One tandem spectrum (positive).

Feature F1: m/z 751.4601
**DOMINANT** 751.4608 [C39H68NaO12+ (precursor)]
**INTERMEDIATE** 133.0847 [C6H13O3+], 511.3733 [C31H52NaO4+], 571.3994, 631.4148 [C35H60NaO8+], 691.4395 [C39H63O10+], 749.4845
**MINOR** 283.2629 [C18H35O2+], 572.4035, 632.4200
Which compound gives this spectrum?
Best ion formula, uncertain: C39H68NaO12+. tR 7.1 min.

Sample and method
Source: Homo sapiens
Acquired on: maXis
Material: feces (swab extract)
Extract: 90% ethanol
Title: AMG 500 09202016
